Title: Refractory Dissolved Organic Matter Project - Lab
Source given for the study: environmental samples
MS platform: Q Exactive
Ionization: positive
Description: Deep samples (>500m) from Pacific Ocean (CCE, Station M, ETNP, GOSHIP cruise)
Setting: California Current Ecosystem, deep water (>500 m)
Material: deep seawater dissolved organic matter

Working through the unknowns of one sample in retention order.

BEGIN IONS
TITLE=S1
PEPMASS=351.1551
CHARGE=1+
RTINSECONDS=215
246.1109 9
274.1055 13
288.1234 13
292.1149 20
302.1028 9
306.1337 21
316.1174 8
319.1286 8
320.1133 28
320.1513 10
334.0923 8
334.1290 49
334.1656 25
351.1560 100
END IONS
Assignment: Best ion formula, uncertain: C20H24NaO4+. A better scan would help confirm this.

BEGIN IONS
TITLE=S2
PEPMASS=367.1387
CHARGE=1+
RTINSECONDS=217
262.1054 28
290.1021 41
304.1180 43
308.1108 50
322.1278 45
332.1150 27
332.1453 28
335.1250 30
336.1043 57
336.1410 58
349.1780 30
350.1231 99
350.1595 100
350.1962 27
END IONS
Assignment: Best ion formula, uncertain: C18H23O8+. A better scan would help confirm this.

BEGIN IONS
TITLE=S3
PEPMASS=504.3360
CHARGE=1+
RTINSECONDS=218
89.0591 69 C4H9O2+
97.0540 10
100.9761 10
133.0852 100 C6H13O3+
171.0250 10
177.1108 30 C8H17O4+
181.0869 10 C13H11N+•
228.2363 10
324.8254 11
392.4445 15
463.9843 11
468.5228 16
472.1596 17
483.0914 16
END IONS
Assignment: C22H50NO11+; most likely C22H46O11 as [M+NH4]+. No structure assigned. Class: Organooxygen compounds. A better scan would help confirm this. Estimated probability 0.80.
Candidates for C22H46O11 [M+NH4]+, with the chance of each: CCOCCOCCOCCOCCOCCOCCOCCOCCOCCOCCO, p=0.07; OCCOCCOCCOCCOCCCCOCCOCCOCCOCCOCCO, p=0.05; none of these, p=0.88

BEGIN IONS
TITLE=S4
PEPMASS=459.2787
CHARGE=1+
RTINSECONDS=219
87.0435 9 C4H7O2+
89.0591 100 C4H9O2+
130.0856 9
133.0852 68 C6H13O3+
177.1116 14 C8H17O4+
385.1384 9
395.1529 9
399.1522 12
413.1683 15
414.1597 10
427.1083 9
427.1529 12
441.1586 30
441.2069 14
END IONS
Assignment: Likely decaethylene glycol, OCCOCCOCCOCCOCCOCCOCCOCCOCCOCCO or a close isomer (C20H42O11, [M+H]+). Class: Organooxygen compounds. Estimated probability 0.75.
Candidates for C20H42O11 [M+H]+, with the chance of each: decaethylene glycol, OCCOCCOCCOCCOCCOCCOCCOCCOCCOCCO, p=0.43; none of these, p=0.57

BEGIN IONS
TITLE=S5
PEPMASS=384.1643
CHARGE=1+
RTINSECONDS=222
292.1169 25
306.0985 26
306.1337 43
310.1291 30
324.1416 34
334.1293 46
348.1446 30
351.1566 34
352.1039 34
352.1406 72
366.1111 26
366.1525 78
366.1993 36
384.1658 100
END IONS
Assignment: Best ion formula, uncertain: C18H26NO8+. Another ion of the same compound would help confirm this.

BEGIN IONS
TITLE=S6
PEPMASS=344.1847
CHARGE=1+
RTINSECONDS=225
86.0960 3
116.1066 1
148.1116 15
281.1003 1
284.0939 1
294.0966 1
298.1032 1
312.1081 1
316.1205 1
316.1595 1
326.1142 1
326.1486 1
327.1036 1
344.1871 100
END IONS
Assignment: Candidate ion formulas, none certain: C20H26NO4+ (score 0.36, explains 31%). By mass alone: 148.1116 C10H14N+, 86.0960 C5H12N+.

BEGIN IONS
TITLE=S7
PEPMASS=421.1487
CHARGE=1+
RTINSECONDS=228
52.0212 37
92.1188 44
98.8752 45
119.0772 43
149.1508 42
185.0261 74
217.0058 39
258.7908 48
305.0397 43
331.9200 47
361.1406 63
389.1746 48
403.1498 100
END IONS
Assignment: Best ion formula, uncertain: C21H25O9+. A better scan would help confirm this.

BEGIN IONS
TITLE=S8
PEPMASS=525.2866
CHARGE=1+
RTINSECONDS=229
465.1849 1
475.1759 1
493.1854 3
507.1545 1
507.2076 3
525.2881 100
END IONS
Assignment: The ion is C22H46NaO12+. Another ion of the same compound would help confirm this.

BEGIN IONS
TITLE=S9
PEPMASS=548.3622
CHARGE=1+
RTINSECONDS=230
87.0436 6 C4H7O2+
89.0591 92 C4H9O2+
90.0624 8
107.0693 9 C4H11O3+
131.0695 7 C6H11O3+
133.0853 100 C6H13O3+
134.0881 12
164.0702 7 C9H10NO2+
177.1111 19 C8H17O4+
470.1520 11
498.1481 12
502.1861 12
516.2011 22
530.2053 32
END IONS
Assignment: Best ion formula, uncertain: C24H54NO12+. This spectrum alone may not be enough to confirm it. Estimated probability 0.80.

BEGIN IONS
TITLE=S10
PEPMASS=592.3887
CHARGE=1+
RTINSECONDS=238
54.9006 3
87.0439 10 C4H7O2+
89.0592 96 C4H9O2+
90.0628 5
107.0702 8 C4H11O3+
130.0863 5
131.0707 8
133.0854 100 C6H13O3+
134.0891 5
177.1118 17 C8H17O4+
293.8554 3
546.2096 5
560.2072 3
574.2234 11
END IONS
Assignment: C26H58NO13+; most likely C26H54O13 as [M+NH4]+. No structure assigned. Class: Organooxygen compounds. Estimated probability 0.74.
Candidates for C26H54O13 [M+NH4]+, with the chance of each: CCOCCOCCOCCOCCOCCOCCOCCOCCOCCOCCOCCOCCO, p=0.30; OCCOCCOCCOCCOCCOCCCCOCCOCCOCCOCCOCCOCCO, p=0.05; none of these, p=0.65

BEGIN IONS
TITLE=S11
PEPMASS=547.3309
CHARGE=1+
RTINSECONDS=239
87.0440 14 C4H7O2+
89.0592 100 C4H9O2+
107.0707 9 C4H11O3+
133.0855 73 C6H13O3+
177.1125 13
469.1615 9
473.1667 11
483.1722 10
487.1747 13
501.1788 11
503.2016 9
511.1723 9
515.1613 20
529.1732 24
END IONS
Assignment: Likely dodecaethylene glycol, OCCOCCOCCOCCOCCOCCOCCOCCOCCOCCOCCOCCO (C24H50O13, [M+H]+). Class: Organooxygen compounds. Estimated probability 0.83.
Candidates for C24H50O13 [M+H]+, with the chance of each: dodecaethylene glycol, OCCOCCOCCOCCOCCOCCOCCOCCOCCOCCOCCOCCO, p=0.83; none of these, p=0.17

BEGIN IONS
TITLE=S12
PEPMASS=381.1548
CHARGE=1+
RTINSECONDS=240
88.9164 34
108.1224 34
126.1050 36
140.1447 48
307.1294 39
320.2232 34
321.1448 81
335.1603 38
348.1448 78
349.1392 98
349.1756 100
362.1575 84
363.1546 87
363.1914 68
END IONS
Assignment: Best ion formula, uncertain: C19H25O8+. A better scan would help confirm this.

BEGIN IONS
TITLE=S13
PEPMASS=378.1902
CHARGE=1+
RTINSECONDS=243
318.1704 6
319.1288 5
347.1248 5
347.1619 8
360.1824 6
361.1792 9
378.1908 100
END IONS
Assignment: The ion is C20H28NO6+. A better scan would help confirm this.

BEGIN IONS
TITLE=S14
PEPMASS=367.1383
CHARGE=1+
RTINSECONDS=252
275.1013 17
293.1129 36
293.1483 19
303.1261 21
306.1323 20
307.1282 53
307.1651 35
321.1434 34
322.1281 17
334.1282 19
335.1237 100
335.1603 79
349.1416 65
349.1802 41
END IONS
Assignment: The ion is C18H23O8+. A better scan would help confirm this.

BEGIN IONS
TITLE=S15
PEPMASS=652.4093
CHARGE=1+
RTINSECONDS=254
87.0436 14 C4H7O2+
89.0592 100 C4H9O2+
107.0696 7 C4H11O3+
131.0701 6 C6H11O3+
133.0855 100 C6H13O3+
177.1118 20 C8H17O4+
END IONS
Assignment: Likely HO-PEG14-OH, OCCOCCOCCOCCOCCOCCOCCOCCOCCOCCOCCOCCOCCOCCO (C28H58O15, [M+NH4]+). Class: Organooxygen compounds. Estimated probability 0.86.
Candidates for C28H58O15 [M+NH4]+, with the chance of each: HO-PEG14-OH, OCCOCCOCCOCCOCCOCCOCCOCCOCCOCCOCCOCCOCCOCCO, p=0.86; none of these, p=0.14

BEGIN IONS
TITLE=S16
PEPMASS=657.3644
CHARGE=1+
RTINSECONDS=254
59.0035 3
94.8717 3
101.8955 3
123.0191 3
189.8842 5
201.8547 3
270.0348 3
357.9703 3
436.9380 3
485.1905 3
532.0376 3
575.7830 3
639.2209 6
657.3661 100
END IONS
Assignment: Best ion formula, uncertain: C28H58NaO15+. Another ion of the same compound would help confirm this.

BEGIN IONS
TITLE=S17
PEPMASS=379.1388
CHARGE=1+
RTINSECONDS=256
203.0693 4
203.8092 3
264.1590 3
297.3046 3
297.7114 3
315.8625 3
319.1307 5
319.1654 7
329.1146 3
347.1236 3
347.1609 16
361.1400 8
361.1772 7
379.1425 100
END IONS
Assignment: The ion is C19H23O8+. A better scan would help confirm this.

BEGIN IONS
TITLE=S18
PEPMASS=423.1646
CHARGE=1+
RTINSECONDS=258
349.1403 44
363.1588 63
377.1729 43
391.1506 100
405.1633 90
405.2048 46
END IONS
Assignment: Best ion formula, uncertain: C21H27O9+. A better scan would help confirm this.

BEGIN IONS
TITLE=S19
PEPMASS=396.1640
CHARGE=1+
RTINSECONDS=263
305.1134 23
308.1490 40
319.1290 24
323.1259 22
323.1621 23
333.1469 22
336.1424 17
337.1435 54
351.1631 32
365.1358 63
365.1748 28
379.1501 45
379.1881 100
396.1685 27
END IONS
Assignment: Best ion formula, uncertain: C19H26NO8+. Another ion of the same compound would help confirm this.

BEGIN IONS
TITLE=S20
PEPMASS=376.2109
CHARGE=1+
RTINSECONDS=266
206.1168 1 C12H16NO2+ (C9H14O3 lost)
234.1483 1 C14H20NO2+ (C7H10O3 lost)
332.2226 1
358.2001 2 C21H28NO4+ (H2O lost)
376.2122 100 precursor
END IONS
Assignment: C21H30NO5+; most likely C21H29NO5 as [M+H]+. No structure assigned. Estimated probability 0.73.
Candidates for C21H29NO5 [M+H]+, with the chance of each: CCC1C2C(CCCN3C(C4CCC(=O)O4)CCC23)OC12C=C(C)C(=O)O2, p=0.48; CC1=CC(C2OC3CCCN4C(C5CCC(=O)O5)CCC4C3C2C)OC1=O (in silico), p=0.03; none of these, p=0.49

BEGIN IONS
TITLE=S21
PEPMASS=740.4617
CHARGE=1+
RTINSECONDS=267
87.0435 15 C4H7O2+
89.0591 100 C4H9O2+
107.0697 9 C4H11O3+
130.0860 3
131.0700 7 C6H11O3+
133.0853 92 C6H13O3+
175.0963 4
177.1115 17 C8H17O4+
END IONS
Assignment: Likely HO-PEG16-OH, OCCOCCOCCOCCOCCOCCOCCOCCOCCOCCOCCOCCOCCOCCOCCOCCO (C32H66O17, [M+NH4]+). Class: Organooxygen compounds. Estimated probability 0.83.
Candidates for C32H66O17 [M+NH4]+, with the chance of each: HO-PEG16-OH, OCCOCCOCCOCCOCCOCCOCCOCCOCCOCCOCCOCCOCCOCCOCCOCCO, p=0.83; none of these, p=0.17

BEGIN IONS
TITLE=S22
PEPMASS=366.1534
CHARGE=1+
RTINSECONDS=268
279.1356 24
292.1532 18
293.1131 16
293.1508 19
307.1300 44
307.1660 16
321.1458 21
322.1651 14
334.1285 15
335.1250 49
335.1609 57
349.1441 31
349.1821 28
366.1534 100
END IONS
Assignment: Best ion formula, uncertain: C18H24NO7+.

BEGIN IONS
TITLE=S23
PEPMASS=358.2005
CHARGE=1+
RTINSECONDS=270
148.1116 23 C10H14N+
266.1010 1
295.1187 1
298.1108 1
298.1250 1
312.1221 1
323.1111 1
326.1191 1
326.1773 2
330.1362 2
330.1704 1
340.1164 1
340.1566 2
358.2009 100 precursor
END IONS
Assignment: Best ion formula, uncertain: C21H28NO4+. Estimated probability 0.67.

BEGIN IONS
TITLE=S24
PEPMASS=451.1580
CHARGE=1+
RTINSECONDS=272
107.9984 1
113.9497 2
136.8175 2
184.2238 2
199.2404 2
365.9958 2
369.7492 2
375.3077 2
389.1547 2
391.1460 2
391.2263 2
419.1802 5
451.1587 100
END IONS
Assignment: The ion is C22H27O10+. A better scan would help confirm this.

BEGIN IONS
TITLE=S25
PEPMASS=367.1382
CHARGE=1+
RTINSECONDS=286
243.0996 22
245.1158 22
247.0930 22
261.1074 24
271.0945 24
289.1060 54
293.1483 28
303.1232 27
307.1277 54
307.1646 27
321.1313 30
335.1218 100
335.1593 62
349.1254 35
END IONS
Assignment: Likely calcium adduct ion: CaC13H26N3O5Na+. Estimated probability 0.56.

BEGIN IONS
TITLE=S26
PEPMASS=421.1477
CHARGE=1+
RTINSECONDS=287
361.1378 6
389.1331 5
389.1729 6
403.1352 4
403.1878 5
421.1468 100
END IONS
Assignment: The ion is C21H25O9+. A better scan would help confirm this.

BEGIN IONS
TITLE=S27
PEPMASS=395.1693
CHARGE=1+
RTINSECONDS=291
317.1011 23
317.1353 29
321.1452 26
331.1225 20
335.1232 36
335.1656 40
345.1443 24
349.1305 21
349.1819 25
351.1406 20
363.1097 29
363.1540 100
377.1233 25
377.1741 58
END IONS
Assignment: The ion is C20H27O8+. A better scan would help confirm this.

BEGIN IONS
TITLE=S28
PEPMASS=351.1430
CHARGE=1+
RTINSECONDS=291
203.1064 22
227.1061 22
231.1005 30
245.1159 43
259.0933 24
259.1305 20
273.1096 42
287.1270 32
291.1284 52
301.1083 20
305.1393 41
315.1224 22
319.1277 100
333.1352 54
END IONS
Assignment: Precursor loses 2 H2O to 315.1224, CH2O2 + H2O to 287.1270.

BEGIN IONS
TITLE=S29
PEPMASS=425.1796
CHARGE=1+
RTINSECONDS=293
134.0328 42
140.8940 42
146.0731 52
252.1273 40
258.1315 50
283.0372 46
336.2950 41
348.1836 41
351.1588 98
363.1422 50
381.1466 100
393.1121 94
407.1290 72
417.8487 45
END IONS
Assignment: Best ion formula, uncertain: C21H29O9+. Another ion of the same compound would help confirm this.
